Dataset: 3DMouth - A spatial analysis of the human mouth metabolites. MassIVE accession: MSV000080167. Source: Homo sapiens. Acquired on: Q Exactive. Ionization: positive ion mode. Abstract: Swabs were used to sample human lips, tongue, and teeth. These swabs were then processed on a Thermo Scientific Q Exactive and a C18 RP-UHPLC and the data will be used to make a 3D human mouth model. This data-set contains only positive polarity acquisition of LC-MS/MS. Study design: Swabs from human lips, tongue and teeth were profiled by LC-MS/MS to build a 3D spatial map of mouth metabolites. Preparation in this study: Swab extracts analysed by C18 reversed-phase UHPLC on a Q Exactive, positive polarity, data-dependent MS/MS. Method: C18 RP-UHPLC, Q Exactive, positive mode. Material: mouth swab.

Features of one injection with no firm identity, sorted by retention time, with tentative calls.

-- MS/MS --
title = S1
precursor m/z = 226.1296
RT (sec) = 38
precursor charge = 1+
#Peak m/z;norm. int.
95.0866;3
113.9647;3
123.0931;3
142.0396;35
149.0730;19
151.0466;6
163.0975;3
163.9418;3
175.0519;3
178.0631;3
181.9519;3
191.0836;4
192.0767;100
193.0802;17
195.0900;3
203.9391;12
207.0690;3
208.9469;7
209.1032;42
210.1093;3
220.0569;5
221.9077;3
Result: Ion formula C9H16N5O2+; adduct and structure open. Another ion of the same compound would help confirm this. Some main peaks are unassigned, so the spectrum may be mixed.

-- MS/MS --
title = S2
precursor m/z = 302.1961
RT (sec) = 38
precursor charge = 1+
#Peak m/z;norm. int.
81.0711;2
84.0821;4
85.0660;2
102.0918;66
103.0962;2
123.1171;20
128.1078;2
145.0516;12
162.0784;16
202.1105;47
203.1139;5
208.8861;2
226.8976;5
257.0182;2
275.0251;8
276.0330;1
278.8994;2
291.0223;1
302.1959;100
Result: C15H28NO5+; most likely C15H27NO5 as [M+H]+. No structure assigned. This scan alone may not settle the call. Confidence 0.81.
Structure candidates for C15H27NO5 [M+H]+, most likely first: 0.23 CC1(C)CC(O)CC(C)(C)N1CCOC(=O)CCC(=O)O; 0.77 not listed
Peak formulas, by exact mass: 102.0918 C5H12NO+; 123.1171 C9H15+ (C6H13NO5 lost); 302.1959 C15H28NO5+ precursor

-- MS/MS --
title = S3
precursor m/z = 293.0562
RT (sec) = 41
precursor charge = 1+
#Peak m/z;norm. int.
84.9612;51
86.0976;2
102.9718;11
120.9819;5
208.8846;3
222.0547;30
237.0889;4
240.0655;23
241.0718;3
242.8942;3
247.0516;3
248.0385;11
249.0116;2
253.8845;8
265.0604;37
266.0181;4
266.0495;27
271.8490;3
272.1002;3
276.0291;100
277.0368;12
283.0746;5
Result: Likely iron adduct ion: FeC10H18N2O3Na+. Confidence 0.80.
